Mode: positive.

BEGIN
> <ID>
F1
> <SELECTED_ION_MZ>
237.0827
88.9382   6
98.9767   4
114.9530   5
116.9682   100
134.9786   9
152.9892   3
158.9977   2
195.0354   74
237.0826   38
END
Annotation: Reads as calcium adduct ion (CaC8H21O3S+). Estimated probability 0.93. RT 0.1 min.

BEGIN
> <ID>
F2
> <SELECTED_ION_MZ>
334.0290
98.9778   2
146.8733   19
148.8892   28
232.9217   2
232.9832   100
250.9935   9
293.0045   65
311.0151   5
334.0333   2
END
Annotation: Reads as inorganic or metal-containing ion. Estimated probability 0.80. RT 0.1 min.

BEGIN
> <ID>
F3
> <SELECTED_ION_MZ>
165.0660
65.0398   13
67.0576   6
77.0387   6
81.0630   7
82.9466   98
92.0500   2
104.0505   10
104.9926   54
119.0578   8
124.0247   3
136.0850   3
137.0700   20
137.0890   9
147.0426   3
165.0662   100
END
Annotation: Ion formula C8H9N2O2+; adduct and structure open. This ion alone may not settle the call. RT 0.4 min.

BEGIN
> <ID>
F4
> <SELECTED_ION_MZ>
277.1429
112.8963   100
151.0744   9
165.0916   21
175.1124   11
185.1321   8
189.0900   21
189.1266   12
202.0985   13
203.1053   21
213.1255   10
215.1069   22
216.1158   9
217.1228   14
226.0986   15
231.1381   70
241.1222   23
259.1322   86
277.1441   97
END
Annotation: Ion formula C16H21O4+; adduct and structure open. Estimated probability 0.99. RT 0.4 min.
Peak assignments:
151.0744: C9H11O2+
165.0916: C10H13O2+
175.1124: C12H15O+
185.1321: C14H17+
189.0900: C12H13O2+
189.1266: C13H17O+
215.1069: C14H15O2+
217.1228: C14H17O2+
231.1381: C15H19O2+
241.1222: C16H17O2+
259.1322: C16H19O3+
277.1441: precursor

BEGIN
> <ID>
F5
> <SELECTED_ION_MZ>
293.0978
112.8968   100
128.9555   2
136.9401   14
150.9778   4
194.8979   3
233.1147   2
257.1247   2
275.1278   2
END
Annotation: Reads as inorganic or metal-containing ion. Estimated probability 0.80. RT 0.4 min.

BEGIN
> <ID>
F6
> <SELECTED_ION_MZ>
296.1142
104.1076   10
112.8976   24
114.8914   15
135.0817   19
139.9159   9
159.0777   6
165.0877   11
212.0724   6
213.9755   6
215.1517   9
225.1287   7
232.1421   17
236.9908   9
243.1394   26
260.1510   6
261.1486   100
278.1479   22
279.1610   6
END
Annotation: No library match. Formula: undetermined. By mass alone: 135.0817 C9H11O+, 104.1076 C5H14NO+. RT 0.4 min.

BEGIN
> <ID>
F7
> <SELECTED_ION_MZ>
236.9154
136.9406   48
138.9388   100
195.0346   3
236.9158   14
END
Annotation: Reads as inorganic or metal-containing ion. Estimated probability 0.80. RT 0.4 min.

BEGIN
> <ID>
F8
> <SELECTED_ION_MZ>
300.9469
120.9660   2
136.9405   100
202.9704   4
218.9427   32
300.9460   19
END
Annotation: Reads as inorganic or metal-containing ion. Estimated probability 0.80. RT 0.4 min.

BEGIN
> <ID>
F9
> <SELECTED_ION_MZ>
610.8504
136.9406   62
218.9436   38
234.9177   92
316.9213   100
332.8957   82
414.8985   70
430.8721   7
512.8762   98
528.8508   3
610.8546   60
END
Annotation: Reads as inorganic or metal-containing ion. Estimated probability 0.80. RT 0.4 min.

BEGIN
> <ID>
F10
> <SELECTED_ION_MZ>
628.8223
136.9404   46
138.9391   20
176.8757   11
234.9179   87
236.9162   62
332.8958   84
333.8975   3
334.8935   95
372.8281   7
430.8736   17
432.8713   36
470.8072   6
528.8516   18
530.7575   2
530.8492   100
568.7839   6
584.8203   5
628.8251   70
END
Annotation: Reads as inorganic or metal-containing ion. Estimated probability 0.80. RT 0.4 min.

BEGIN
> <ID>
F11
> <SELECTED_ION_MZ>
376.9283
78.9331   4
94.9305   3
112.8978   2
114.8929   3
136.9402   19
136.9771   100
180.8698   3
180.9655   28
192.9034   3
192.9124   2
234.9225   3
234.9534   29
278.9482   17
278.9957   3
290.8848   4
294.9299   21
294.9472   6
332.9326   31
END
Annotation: Reads as inorganic or metal-containing ion. Estimated probability 0.80. RT 0.5 min.

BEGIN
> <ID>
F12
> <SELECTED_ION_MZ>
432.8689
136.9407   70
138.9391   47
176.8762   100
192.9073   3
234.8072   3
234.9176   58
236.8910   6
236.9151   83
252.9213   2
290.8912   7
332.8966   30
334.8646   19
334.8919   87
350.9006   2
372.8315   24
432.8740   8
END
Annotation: Reads as inorganic or metal-containing ion. Estimated probability 0.80. RT 0.5 min.

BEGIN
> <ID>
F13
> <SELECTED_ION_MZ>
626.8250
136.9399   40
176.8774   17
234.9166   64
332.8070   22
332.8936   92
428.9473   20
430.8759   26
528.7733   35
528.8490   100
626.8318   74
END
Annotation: Reads as inorganic or metal-containing ion. Estimated probability 0.80. RT 0.5 min.

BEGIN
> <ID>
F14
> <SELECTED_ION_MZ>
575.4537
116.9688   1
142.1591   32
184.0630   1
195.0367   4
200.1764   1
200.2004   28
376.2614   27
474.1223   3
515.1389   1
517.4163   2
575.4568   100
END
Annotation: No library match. Tentative formulas, best first: C33H59N4O4+, score 0.09. By mass alone: 142.1591 C9H20N+. RT 0.6 min.

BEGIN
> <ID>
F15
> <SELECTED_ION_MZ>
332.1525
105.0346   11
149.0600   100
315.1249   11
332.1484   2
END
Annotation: [M+NH4]+ of C18H18O5, probably Diethylene glycol dibenzoate, O=C(OCCOCCOC(=O)c1ccccc1)c1ccccc1. Estimated probability 0.87. RT 0.7 min.
Candidates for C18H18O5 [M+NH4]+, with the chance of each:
Diethylene glycol dibenzoate, O=C(OCCOCCOC(=O)c1ccccc1)c1ccccc1 87%
none of these 13%
Peak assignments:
105.0346: C7H5O+ benzoyl
149.0600: C9H9O2+
315.1249: C18H19O5+
332.1484: precursor

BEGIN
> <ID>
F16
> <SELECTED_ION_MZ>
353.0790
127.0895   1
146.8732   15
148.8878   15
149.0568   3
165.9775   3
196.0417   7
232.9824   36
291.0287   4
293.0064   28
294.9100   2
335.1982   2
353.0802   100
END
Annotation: Ion formula C18H18KO5+; adduct and structure open. This ion alone may not settle the call. RT 0.7 min.

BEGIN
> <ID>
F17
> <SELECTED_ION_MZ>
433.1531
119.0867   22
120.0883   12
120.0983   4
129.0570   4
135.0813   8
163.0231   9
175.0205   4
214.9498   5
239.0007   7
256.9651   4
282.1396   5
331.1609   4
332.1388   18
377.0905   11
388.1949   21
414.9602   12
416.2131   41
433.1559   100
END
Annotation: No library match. Formula: undetermined. Losses from the precursor: C4H8 to 377.0905. By mass alone: 119.0867 C9H11+. RT 0.7 min.

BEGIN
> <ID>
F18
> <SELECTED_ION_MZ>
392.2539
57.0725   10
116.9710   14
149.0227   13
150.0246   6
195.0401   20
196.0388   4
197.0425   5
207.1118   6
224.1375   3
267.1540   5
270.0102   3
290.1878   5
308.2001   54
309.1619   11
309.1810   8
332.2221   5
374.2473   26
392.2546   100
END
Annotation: Ion formula C21H34N3O4+; adduct and structure open. A better scan would help confirm this. RT 0.9 min.

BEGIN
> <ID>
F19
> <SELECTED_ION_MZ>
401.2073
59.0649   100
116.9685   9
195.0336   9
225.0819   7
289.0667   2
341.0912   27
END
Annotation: Tentative composition C22H29N2O5+. This ion alone may not settle the call. RT 1.0 min.

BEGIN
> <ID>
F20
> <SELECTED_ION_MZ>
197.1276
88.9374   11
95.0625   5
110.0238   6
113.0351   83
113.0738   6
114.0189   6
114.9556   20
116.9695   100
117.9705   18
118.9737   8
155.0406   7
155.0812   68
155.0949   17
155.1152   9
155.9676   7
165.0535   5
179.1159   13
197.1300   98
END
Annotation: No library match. Formula: undetermined. Losses from the precursor: H2O to 179.1159, C3H6 to 155.0812. By mass alone: 110.0238 C5H4NO2+. RT 1.0 min.

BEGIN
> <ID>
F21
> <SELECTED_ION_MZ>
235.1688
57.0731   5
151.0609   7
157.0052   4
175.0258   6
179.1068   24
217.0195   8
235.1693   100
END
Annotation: Tentatively 3,5-Ditert-butyl-4-hydroxybenzaldehyde, CC(C)(C)c1cc(C=O)cc(C(C)(C)C)c1O (C15H22O2, [M+H]+). RT 1.0 min.

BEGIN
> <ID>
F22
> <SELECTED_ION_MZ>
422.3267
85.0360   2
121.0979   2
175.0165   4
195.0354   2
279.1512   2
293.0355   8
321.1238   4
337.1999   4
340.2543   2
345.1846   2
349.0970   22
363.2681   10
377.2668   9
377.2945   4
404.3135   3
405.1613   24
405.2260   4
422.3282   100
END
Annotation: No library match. Formula: undetermined. Losses from the precursor: H2O to 404.3135, C2H7N to 377.2668. RT 1.0 min.

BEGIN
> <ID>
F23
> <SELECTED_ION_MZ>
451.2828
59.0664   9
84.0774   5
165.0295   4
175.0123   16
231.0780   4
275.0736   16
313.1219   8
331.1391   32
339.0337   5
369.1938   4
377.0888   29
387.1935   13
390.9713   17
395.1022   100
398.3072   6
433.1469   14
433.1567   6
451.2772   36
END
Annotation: Tentative composition C22H44O7P+. This ion alone may not settle the call. Much of the strong signal is not assigned to this ion. RT 1.0 min.

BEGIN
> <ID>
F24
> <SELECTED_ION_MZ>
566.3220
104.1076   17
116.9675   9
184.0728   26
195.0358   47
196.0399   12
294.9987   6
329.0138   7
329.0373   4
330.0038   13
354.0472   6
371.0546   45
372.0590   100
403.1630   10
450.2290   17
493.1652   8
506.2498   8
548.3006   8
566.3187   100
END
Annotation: Tentative composition C28H50NNaO7P+. A better scan would help confirm this. RT 1.1 min.

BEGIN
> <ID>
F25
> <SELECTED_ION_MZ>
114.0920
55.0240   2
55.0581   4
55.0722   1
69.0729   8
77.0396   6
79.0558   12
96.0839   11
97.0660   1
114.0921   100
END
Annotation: Ion formula C6H12NO+; adduct and structure open. A better scan would help confirm this. RT 1.1 min.

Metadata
Study organism: Homo sapiens/Rattus norvegicus
Method: QTOF positive mode
Study: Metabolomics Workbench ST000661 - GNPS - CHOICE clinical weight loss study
